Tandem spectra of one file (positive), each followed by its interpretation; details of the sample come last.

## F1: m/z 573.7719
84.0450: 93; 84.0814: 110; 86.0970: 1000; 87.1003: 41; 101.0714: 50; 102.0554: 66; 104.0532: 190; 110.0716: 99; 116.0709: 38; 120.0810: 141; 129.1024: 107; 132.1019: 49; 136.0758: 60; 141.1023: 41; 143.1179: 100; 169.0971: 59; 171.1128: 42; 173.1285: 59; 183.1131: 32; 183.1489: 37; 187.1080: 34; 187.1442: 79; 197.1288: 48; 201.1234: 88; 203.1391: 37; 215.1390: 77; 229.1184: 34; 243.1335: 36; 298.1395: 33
Fragments with one fitting formula: 173.1285 C8H17N2O2+, 169.0971 C8H13N2O2+, 143.1179 C7H15N2O+, 136.0758 C8H10NO+, 110.0716 C5H8N3+, 102.0554 C4H8NO2+, 101.0714 C4H9N2O+, 86.0970 C5H12N+, 84.0814 C5H10N+, 84.0450 C4H6NO+. Commonly read as 86.0970 (leucine or isoleucine immonium), though other structures fit. Elutes at 4.8 min.

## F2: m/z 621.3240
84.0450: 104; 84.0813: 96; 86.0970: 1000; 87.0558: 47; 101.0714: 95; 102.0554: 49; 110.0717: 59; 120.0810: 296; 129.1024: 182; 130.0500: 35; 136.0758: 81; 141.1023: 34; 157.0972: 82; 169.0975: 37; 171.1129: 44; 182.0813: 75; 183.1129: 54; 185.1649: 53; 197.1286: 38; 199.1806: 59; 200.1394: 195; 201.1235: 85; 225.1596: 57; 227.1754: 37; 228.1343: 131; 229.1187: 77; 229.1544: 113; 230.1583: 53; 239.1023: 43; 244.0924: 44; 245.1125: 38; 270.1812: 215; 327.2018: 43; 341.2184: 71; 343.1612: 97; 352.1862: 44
Fragments with one fitting formula: 157.0972 C7H13N2O2+, 136.0758 C8H10NO+, 110.0717 C5H8N3+, 101.0714 C4H9N2O+, 86.0970 C5H12N+, 84.0813 C5H10N+, 84.0450 C4H6NO+. Commonly read as 86.0970 (leucine or isoleucine immonium), though other structures fit. Elutes at 4.9 min.

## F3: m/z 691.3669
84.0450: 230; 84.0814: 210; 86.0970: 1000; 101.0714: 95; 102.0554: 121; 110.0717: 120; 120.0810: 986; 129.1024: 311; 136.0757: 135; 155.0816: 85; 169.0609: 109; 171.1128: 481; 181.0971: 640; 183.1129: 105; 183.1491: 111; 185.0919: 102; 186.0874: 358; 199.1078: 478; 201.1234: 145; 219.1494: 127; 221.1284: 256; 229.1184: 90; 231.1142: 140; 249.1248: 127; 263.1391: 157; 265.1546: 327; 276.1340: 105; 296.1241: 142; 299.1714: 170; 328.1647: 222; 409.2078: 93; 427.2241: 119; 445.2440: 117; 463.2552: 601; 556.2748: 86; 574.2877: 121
Tentative composition C33H51N6O10+. This spectrum alone may not be enough to confirm it. Elutes at 4.9 min.
Annotated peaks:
  84.0450 C4H6NO+
  84.0814 C5H10N+
  86.0970 C5H12N+
  101.0714 C4H9N2O+
  102.0554 C4H8NO2+
  110.0717 C5H8N3+
  136.0757 C8H10NO+
  155.0816 C7H11N2O2+
  169.0609 C7H9N2O3+
  171.1128 C8H15N2O2+
  181.0971 C9H13N2O2+
  183.1129 C9H15N2O2+
  183.1491 C10H19N2O+
  185.0919 C8H13N2O3+
  186.0874 C7H12N3O3+
  199.1078 C9H15N2O3+
  201.1234 C9H17N2O3+
  219.1494 C13H19N2O+
  221.1284 C12H17N2O2+
  229.1184 C10H17N2O4+
  231.1142 C13H15N2O2+
  249.1248 C13H17N2O3+
  263.1391 C14H19N2O3+
  265.1546 C14H21N2O3+
  276.1340 C14H18N3O3+
  296.1241 C13H18N3O5+
  427.2241 C24H31N2O5+
  574.2877 C28H40N5O8+

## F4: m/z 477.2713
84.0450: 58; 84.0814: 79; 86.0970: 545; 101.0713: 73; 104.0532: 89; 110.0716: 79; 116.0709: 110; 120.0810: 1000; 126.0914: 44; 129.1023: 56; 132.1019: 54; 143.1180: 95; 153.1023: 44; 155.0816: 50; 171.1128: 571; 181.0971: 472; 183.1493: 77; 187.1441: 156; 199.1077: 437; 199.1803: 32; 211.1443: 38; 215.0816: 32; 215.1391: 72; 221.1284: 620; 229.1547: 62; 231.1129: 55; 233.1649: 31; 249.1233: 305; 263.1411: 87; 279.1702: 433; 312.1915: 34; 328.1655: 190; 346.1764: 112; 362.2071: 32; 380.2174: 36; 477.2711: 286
Tentative formulas, best first: C24H37N4O6+ (94% of fragment height). Fragments with one fitting formula: 171.1128 C8H15N2O2+, 155.0816 C7H11N2O2+, 143.1180 C7H15N2O+, 132.1019 C6H14NO2+, 116.0709 C5H10NO2+, 110.0716 C5H8N3+, 101.0713 C4H9N2O+, 86.0970 C5H12N+, 84.0814 C5H10N+, 84.0450 C4H6NO+. Commonly read as 86.0970 (leucine or isoleucine immonium), though other structures fit. Elutes at 4.8 min.

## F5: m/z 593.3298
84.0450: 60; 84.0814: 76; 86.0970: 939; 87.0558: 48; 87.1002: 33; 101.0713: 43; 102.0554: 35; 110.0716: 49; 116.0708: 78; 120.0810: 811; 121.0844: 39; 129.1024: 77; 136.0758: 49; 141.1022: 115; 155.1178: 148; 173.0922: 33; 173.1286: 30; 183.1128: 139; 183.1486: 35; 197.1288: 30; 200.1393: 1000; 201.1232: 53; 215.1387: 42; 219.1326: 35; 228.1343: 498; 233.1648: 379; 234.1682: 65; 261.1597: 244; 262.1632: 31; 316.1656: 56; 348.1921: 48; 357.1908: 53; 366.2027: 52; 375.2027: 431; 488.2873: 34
Fragments with one fitting formula: 155.1178 C8H15N2O+, 141.1022 C7H13N2O+, 116.0708 C5H10NO2+, 86.0970 C5H12N+, 84.0814 C5H10N+, 84.0450 C4H6NO+. Commonly read as 86.0970 (leucine or isoleucine immonium), though other structures fit. Elutes at 4.9 min.

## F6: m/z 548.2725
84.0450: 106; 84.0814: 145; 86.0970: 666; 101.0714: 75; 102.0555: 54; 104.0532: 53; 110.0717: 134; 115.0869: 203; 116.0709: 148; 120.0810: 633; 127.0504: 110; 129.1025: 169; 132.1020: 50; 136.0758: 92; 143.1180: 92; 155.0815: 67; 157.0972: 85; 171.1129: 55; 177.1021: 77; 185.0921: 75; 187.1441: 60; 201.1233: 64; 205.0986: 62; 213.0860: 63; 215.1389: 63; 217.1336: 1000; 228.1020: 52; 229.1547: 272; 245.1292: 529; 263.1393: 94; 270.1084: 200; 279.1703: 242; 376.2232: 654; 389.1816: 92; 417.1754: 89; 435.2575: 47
Tentative composition C26H38N5O8+. Elutes at 4.8 min.
Annotated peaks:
  84.0450 C4H6NO+
  84.0814 C5H10N+
  86.0970 C5H12N+
  101.0714 C4H9N2O+
  102.0555 C4H8NO2+
  110.0717 C5H8N3+
  115.0869 C5H11N2O+
  116.0709 C5H10NO2+
  127.0504 C5H7N2O2+
  132.1020 C6H14NO2+
  136.0758 C8H10NO+
  143.1180 C7H15N2O+
  155.0815 C7H11N2O2+
  157.0972 C7H13N2O2+
  171.1129 C8H15N2O2+
  177.1021 C10H13N2O+
  185.0921 C8H13N2O3+
  187.1441 C9H19N2O2+
  201.1233 C9H17N2O3+
  215.1389 C10H19N2O3+
  217.1336 C13H17N2O+
  228.1020 C14H14NO2+
  229.1547 C11H21N2O3+
  245.1292 C14H17N2O2+
  263.1393 C14H19N2O3+
  270.1084 C11H16N3O5+
  279.1703 C15H23N2O3+
  376.2232 C20H30N3O4+
  389.1816 C19H25N4O5+

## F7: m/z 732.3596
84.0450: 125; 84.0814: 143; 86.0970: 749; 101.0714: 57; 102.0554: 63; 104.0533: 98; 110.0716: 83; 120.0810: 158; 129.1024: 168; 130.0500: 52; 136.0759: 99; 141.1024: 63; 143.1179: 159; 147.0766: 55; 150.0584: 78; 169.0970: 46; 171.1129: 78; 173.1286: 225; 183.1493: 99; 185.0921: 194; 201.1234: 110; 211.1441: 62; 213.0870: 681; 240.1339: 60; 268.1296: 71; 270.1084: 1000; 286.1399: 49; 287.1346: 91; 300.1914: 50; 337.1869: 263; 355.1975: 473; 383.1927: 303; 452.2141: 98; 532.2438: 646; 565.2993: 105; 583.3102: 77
Fragments with one fitting formula: 173.1286 C8H17N2O2+, 171.1129 C8H15N2O2+, 147.0766 C5H11N2O3+, 143.1179 C7H15N2O+, 141.1024 C7H13N2O+, 136.0759 C8H10NO+, 130.0500 C5H8NO3+, 110.0716 C5H8N3+, 102.0554 C4H8NO2+, 101.0714 C4H9N2O+, 86.0970 C5H12N+, 84.0814 C5H10N+, 84.0450 C4H6NO+. Commonly read as 86.0970 (leucine or isoleucine immonium), though other structures fit. Elutes at 4.8 min.

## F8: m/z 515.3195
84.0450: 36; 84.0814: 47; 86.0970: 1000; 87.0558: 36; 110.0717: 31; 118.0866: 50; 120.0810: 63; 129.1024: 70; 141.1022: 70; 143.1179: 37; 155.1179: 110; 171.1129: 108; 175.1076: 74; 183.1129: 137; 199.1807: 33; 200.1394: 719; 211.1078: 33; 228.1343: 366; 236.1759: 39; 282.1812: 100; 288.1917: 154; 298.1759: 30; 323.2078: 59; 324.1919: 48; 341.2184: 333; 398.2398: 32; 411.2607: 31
Fragments with one fitting formula: 171.1129 C8H15N2O2+, 155.1179 C8H15N2O+, 141.1022 C7H13N2O+, 118.0866 C5H12NO2+, 86.0970 C5H12N+. Commonly read as 86.0970 (leucine or isoleucine immonium), though other structures fit. Elutes at 4.8 min.

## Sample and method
Species named by the depositors: Lingulodinium
Mass spectrometer: Q Exactive
Study design: Environmental metabolomics of seawater dissolved organic matter and sea spray aerosol collected during a spring dinoflagellate red tide at a coastal pier. Samples were taken on successive days to follow changes over the bloom.
Material: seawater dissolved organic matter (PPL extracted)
Method: positive mode
Setting: coastal pier, red tide bloom
Title: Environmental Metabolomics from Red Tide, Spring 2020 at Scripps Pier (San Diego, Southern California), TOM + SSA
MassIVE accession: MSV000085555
